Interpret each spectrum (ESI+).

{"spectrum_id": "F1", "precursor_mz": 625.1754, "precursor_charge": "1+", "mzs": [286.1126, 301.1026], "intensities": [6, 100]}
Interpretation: Best ion formula, uncertain: C28H33O16+. Eluted at 2054 s. CE 35.
Peak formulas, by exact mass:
  301.1026 = C24H13+

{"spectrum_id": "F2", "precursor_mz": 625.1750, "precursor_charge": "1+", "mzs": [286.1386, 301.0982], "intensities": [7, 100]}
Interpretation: Best ion formula, uncertain: C28H33O16+. This scan alone may not settle the call. Eluted at 2056 s. CE 35.

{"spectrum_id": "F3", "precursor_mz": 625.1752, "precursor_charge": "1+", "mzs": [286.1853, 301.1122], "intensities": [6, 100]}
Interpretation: Best ion formula, uncertain: C28H33O16+. Eluted at 2058 s. CE 35.
Peak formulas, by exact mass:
  301.1122 = C10H21O10+

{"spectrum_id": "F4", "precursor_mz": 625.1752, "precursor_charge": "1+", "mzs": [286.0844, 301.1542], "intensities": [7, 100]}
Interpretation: Best ion formula, uncertain: C28H33O16+. This scan alone may not settle the call. Some main peaks are unassigned, so the spectrum may be mixed. Eluted at 2061 s. CE 35.

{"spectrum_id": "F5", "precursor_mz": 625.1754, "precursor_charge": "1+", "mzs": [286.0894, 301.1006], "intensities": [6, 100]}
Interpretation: Best ion formula, uncertain: C28H33O16+. Eluted at 2063 s. CE 35.
Peak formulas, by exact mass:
  301.1006 = C24H13+

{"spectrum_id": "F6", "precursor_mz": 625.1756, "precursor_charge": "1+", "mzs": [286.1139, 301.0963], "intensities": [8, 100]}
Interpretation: Best ion formula, uncertain: C28H33O16+. This scan alone may not settle the call. Some main peaks are unassigned, so the spectrum may be mixed. Eluted at 2066 s. CE 35.

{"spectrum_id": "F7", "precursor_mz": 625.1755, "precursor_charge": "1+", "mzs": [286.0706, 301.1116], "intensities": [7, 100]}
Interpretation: Best ion formula, uncertain: C28H33O16+. Eluted at 2070 s. CE 35.

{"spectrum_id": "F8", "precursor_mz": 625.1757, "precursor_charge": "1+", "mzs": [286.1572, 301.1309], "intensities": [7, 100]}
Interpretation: Best ion formula, uncertain: C28H33O16+. This scan alone may not settle the call. Eluted at 2072 s. CE 35.

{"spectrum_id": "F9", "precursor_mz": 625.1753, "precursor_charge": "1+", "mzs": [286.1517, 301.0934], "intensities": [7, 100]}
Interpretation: Best ion formula, uncertain: C28H33O16+. This scan alone may not settle the call. Eluted at 2073 s. CE 35.

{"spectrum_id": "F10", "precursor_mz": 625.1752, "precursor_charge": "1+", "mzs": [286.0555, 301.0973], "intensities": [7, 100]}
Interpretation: Best ion formula, uncertain: C28H33O16+. This scan alone may not settle the call. Some main peaks are unassigned, so the spectrum may be mixed. Eluted at 2076 s. CE 35.

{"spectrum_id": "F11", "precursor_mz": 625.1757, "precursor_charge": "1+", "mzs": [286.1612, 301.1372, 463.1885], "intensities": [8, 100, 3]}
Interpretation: Best ion formula, uncertain: C28H33O16+. This scan alone may not settle the call. Some main peaks are unassigned, so the spectrum may be mixed. Eluted at 2078 s. CE 35.

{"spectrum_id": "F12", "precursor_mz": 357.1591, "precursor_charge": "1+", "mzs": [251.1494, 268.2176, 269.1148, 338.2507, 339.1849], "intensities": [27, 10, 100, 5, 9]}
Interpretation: Formula candidates: C14H31O6P2+ (score 0.36, explains 50%). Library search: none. Eluted at 2088 s. CE 35.

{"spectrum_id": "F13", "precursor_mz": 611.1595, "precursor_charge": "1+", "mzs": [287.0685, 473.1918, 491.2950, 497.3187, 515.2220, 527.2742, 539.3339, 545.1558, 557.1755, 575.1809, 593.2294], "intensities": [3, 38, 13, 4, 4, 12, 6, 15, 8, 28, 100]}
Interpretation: Best ion formula, uncertain: C27H31O16+. This scan alone may not settle the call. Some main peaks are unassigned, so the spectrum may be mixed. Eluted at 2094 s. CE 35.

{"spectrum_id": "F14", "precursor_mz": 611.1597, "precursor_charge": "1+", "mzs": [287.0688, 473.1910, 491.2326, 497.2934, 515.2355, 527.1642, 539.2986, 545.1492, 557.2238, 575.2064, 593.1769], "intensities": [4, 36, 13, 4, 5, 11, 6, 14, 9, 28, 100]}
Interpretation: Best ion formula, uncertain: C27H31O16+. This scan alone may not settle the call. Some main peaks are unassigned, so the spectrum may be mixed. Eluted at 2096 s. CE 35.

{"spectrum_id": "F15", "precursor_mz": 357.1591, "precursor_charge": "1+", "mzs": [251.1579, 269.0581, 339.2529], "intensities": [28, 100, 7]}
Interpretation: Formula candidates: C15H25N4O4S+ (score 0.23, explains 76%). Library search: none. Eluted at 2096 s. CE 35.

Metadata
Listed for the study as a whole: Petroselinum crispum, blank sample
Mass spectrometer: LTQ-FT (Thermo Fisher Scientific)
Sample metadata: organism: Petroselinum crispum; treatment: cultivation shelf grown, 15N labeled; cultivar: Paramount; tissue: shoot
Study: LC-MS analysis of parsley
